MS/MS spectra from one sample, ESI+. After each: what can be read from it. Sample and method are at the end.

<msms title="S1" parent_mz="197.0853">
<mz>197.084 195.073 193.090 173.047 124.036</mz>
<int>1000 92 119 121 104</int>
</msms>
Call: Ion formula probably C10H14ClN2+. This scan alone may not settle the call. Observed at 171 s.

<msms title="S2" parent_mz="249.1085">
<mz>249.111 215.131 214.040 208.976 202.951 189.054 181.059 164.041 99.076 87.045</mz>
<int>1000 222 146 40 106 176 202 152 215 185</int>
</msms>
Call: Ion formula probably C12H18NaO4+. This scan alone may not settle the call. Observed at 172 s.

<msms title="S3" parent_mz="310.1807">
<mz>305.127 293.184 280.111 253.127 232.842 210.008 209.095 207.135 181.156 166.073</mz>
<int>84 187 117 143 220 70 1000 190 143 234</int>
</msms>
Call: Ion formula probably C20H24NO2+. Observed at 215 s.

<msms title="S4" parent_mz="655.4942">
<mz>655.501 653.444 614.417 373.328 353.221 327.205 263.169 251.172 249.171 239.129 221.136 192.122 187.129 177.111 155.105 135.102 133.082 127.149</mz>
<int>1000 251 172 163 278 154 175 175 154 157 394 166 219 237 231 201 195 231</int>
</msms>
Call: Ion formula probably C34H71O11+. This scan alone may not settle the call. Much of the strong signal is not assigned to this ion. Observed at 430 s.

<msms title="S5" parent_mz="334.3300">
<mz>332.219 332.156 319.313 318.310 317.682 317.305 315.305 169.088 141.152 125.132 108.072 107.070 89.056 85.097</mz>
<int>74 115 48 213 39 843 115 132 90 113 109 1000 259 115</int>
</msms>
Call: Ion formula probably C19H44NO3+. This ion alone may not settle the call. Observed at 458 s.
Peak formulas, by exact mass: 107.070 C4H11O3+; 125.132 C9H17+; 317.305 C19H41O3+ (NH3 lost)

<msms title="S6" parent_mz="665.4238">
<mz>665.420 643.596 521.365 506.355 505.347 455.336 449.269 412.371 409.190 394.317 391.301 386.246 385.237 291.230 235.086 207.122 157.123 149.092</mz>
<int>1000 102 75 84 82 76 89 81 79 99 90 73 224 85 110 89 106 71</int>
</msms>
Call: Small ions: 157.123 C9H17O2+, 149.092 C5H13N2O3+. Observed at 471 s.

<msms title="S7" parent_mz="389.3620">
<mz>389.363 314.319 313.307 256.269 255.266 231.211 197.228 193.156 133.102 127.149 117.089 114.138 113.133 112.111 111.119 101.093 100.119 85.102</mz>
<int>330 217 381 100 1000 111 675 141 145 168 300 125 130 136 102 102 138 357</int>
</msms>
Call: Ion formula probably C23H49O4+. This scan alone may not settle the call. Observed at 490 s.

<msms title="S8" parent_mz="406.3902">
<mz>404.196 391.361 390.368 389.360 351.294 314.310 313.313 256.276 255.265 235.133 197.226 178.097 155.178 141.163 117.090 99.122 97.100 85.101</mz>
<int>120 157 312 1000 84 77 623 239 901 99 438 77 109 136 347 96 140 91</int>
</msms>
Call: Small ions: 155.178 C11H23+, 141.163 C10H21+, 97.100 C7H13+, 85.101 C6H13+. Observed at 491 s.

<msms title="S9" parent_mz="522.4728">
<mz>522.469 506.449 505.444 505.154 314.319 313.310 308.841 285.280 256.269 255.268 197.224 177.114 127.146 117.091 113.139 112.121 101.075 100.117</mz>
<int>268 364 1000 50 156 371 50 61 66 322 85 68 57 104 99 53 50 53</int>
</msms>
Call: Ion formula probably C29H64NO6+. This ion alone may not settle the call. Observed at 513 s.
Peak formulas, by exact mass: 117.091 C6H13O2+; 255.268 C17H35O+; 285.280 C18H37O2+; 505.444 C29H61O6+ (NH3 lost); 522.469 C29H64NO6+ precursor

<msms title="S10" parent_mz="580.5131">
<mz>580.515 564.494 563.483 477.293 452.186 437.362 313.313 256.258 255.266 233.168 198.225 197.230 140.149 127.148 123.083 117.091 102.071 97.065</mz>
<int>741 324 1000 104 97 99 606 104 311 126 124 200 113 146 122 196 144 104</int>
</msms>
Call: The ion is C32H70NO7+. This scan alone may not settle the call. Observed at 523 s.

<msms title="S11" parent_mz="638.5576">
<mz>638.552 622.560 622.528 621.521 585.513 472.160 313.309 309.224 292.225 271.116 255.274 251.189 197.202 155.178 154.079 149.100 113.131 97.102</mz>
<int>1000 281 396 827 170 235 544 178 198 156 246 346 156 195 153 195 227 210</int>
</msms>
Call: Ion formula probably C35H76NO8+. This ion alone may not settle the call. Observed at 532 s.

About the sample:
Sample origin: Homo sapiens
Mass spectrometer: maXis
Preparation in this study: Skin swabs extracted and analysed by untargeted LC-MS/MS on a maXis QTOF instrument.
Material: skin swab
Clinical group: healthy
Project: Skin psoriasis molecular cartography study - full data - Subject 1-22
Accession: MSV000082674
